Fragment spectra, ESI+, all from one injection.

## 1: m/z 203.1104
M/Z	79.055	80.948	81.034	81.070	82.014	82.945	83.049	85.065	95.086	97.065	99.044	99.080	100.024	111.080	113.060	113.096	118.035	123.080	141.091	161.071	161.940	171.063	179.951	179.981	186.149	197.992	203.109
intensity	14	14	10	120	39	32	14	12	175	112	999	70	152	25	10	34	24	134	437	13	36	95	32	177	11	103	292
ion	-	-	-	C6H9+	-	-	-	-	C7H11+	C6H9O+	C5H7O2+	C6H11O+	-	-	-	-	-	C8H11O+	C8H13O2+	-	-	-	-	-	-	-	precursor
Interpretation: Tentative composition C10H19O2S+. tR 0.7 min.

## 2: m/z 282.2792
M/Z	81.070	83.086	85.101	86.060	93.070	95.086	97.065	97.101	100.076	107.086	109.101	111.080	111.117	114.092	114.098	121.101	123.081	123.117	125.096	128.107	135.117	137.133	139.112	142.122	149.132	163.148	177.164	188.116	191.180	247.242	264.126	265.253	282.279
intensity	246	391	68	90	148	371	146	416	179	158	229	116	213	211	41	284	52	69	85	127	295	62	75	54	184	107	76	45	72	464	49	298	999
ion	C6H9+	C6H11+	C6H13+	C4H8NO+	C7H9+	C7H11+	C6H9O+	C7H13+	C5H10NO+	C8H11+	C8H13+	C7H11O+	C8H15+	C6H12NO+	-	C9H13+	C8H11O+	C9H15+	C8H13O+	C7H14NO+	C10H15+	C10H17+	C9H15O+	C8H16NO+	C11H17+	-	-	-	-	C18H31+	-	C18H33O+	precursor
Interpretation: Tentatively the lipid FA 18:1 amide (C18H35NO, [M+H]+). tR 0.4 min.

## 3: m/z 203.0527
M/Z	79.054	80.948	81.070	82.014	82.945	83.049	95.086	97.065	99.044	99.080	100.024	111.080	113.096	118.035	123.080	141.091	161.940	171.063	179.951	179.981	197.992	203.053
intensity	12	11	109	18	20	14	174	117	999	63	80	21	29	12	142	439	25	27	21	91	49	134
ion	-	-	-	-	-	-	-	-	C5H7O2+	-	-	-	-	-	-	-	-	-	-	-	-	precursor
Interpretation: Tentative composition C6H12NaO6+. This scan alone may not settle the call. tR 0.7 min.

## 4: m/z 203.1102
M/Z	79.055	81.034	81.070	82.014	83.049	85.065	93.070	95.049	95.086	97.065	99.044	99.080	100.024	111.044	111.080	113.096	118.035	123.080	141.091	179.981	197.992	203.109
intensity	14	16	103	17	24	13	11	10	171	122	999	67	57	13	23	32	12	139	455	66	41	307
ion	-	-	C6H9+	-	-	-	-	-	C7H11+	C6H9O+	C5H7O2+	C6H11O+	-	-	-	-	-	C8H11O+	C8H13O2+	-	-	precursor
Interpretation: Tentative composition C10H19O2S+. tR 0.8 min.

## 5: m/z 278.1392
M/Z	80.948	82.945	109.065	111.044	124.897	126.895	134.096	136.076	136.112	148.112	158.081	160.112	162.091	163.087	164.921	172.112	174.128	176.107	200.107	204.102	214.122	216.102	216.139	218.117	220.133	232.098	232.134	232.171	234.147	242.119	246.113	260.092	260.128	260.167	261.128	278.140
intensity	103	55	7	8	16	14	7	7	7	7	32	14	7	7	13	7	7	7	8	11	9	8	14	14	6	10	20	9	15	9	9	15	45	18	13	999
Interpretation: Composition C15H20NO4+; not identified further. This scan alone may not settle the call. tR 0.8 min.

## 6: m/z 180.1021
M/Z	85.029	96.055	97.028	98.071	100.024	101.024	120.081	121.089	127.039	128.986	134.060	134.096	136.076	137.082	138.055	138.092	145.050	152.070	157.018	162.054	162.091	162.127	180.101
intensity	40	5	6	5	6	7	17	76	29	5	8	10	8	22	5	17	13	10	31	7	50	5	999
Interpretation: Mass differences fit H2O to 162.091, C2H2O to 138.092, CH2O2 to 134.096, C2H4O2 to 120.081. Candidate ion formulas, none certain: C10H14NO2+, score 0.94. The first would be C10H13NO2 as [M+H]+. Under C10H14NO2+: fragments: 162.091 C10H12NO+, 152.070 C8H10NO2+, 138.092 C8H12NO+, 138.055 C7H8NO2+, 136.076 C8H10NO+, 134.096 C9H12N+, 134.060 C8H8NO+, 120.081 C8H10N+, 97.028 C5H5O2+, 85.029 C4H5O2+. tR 0.9 min.

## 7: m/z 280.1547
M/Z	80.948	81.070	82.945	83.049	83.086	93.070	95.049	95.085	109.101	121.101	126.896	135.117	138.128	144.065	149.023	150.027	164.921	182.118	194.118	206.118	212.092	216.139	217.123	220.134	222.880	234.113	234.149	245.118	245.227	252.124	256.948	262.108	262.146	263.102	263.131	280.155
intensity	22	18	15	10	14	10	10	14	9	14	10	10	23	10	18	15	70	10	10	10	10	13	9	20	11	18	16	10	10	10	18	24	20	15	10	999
ion	-	C6H9+	-	C5H7O+	C6H11+	C7H9+	C6H7O+	C7H11+	C8H13+	C9H13+	-	C10H15+	C9H16N+	C6H10NO3+	C8H5O3+	-	-	C10H16NO2+	C11H16NO2+	C12H16NO2+	C10H14NO4+	C14H18NO+	C14H17O2+	C13H18NO2+	-	C13H16NO3+	C14H20NO2+	C15H17O3+	-	C13H18NO4+	-	-	-	-	-	precursor
Interpretation: Tentative composition C15H22NO4+. tR 0.9 min.

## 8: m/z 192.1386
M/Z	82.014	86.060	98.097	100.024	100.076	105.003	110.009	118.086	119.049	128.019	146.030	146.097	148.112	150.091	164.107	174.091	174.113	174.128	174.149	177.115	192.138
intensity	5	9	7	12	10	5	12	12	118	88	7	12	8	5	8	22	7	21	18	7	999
ion	-	C4H8NO+	C6H12N+	-	C5H10NO+	-	-	-	C8H7O+	-	-	C10H12N+	C10H14N+	C9H12NO+	C10H14NO+	-	-	C12H16N+	-	-	precursor
Interpretation: [M+H]+ of C12H17NO; best candidate, uncertain: DEET, CCN(CC)C(=O)c1cccc(C)c1. Class: Benzene and substituted derivatives. This scan alone may not settle the call. tR 0.7 min.
Candidates for C12H17NO [M+H]+, with the chance of each: DEET, CCN(CC)C(=O)c1cccc(C)c1 0.58; N,N-diethyl-4-methylbenzamide, CCN(CC)C(=O)c1ccc(C)cc1 0.05; other 0.37

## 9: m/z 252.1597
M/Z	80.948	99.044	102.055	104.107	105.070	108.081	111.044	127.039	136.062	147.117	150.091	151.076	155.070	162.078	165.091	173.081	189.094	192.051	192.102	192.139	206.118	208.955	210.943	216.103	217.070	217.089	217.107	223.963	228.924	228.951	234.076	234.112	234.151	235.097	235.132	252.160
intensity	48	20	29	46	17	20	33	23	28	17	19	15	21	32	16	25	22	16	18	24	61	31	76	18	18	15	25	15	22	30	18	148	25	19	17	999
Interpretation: Tentative composition C14H22NO3+. tR 0.9 min.

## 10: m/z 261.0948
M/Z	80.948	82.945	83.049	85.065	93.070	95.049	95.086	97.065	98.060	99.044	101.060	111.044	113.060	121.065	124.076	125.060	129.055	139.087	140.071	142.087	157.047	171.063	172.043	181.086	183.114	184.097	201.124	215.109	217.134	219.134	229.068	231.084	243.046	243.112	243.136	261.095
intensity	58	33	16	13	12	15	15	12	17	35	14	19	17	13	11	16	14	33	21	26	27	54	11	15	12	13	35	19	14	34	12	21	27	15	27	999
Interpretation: Tentative composition C9H18NaO7+. This scan alone may not settle the call. tR 0.8 min.

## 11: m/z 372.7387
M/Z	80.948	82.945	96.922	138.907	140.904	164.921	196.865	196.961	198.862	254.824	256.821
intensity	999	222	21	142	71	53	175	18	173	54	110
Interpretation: Likely inorganic or metal-containing ion. tR 0.8 min.

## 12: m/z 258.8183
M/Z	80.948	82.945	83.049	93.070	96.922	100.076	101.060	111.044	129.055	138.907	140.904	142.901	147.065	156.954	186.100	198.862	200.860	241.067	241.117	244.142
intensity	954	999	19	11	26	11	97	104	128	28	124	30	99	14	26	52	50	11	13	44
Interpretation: Likely inorganic or metal-containing ion. tR 0.8 min.

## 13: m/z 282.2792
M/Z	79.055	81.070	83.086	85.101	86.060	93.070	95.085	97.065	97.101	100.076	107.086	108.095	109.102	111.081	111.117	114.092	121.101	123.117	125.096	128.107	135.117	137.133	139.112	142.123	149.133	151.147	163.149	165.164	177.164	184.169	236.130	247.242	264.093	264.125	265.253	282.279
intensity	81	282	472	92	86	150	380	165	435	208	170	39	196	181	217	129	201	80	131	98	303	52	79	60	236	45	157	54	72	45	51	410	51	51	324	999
ion	C6H7+	C6H9+	C6H11+	C6H13+	C4H8NO+	C7H9+	C7H11+	C6H9O+	C7H13+	C5H10NO+	C8H11+	-	C8H13+	C7H11O+	C8H15+	C6H12NO+	C9H13+	C9H15+	C8H13O+	C7H14NO+	C10H15+	C10H17+	C9H15O+	C8H16NO+	C11H17+	C11H19+	-	C12H21+	-	C11H22NO+	-	C18H31+	-	-	C18H33O+	precursor
Interpretation: Tentatively the lipid FA 18:1 amide (C18H35NO, [M+H]+). tR 0.0 min.

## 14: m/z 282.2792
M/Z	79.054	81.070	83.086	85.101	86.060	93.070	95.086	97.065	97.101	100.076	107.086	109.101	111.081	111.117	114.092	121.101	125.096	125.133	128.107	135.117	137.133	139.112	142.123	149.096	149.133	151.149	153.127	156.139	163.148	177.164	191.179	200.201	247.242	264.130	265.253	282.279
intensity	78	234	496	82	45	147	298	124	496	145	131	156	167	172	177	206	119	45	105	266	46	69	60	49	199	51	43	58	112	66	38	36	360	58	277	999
ion	C6H7+	C6H9+	C6H11+	C6H13+	C4H8NO+	C7H9+	C7H11+	C6H9O+	C7H13+	C5H10NO+	C8H11+	C8H13+	C7H11O+	C8H15+	C6H12NO+	C9H13+	C8H13O+	C9H17+	C7H14NO+	C10H15+	C10H17+	C9H15O+	C8H16NO+	-	C11H17+	C11H19+	C10H17O+	C9H18NO+	-	-	-	C12H26NO+	C18H31+	-	C18H33O+	precursor
Interpretation: Tentatively the lipid FA 18:1 amide (C18H35NO, [M+H]+). tR 0.2 min.

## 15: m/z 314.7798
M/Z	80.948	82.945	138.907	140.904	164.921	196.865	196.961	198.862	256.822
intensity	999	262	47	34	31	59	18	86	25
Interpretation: Likely inorganic or metal-containing ion. tR 0.8 min.

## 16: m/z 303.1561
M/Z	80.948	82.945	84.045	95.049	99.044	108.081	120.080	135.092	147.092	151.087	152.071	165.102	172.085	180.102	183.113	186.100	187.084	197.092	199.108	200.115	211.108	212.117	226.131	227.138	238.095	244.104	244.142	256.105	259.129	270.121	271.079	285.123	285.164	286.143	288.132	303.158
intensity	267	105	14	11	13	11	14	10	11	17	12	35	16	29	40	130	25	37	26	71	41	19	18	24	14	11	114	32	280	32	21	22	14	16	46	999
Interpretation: Small ions: 165.102 C9H13N2O+, 151.087 C8H11N2O+. tR 0.7 min.

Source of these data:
Source given for the study: environmental samples
Mass spectrometer: Q Exactive
Study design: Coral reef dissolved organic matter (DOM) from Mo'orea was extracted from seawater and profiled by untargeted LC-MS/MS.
Material: seawater DOM (PPL extract)
Setting: coral reef, Mo'orea
Method: Q Exactive LC-MS/MS, PPL extract
Title: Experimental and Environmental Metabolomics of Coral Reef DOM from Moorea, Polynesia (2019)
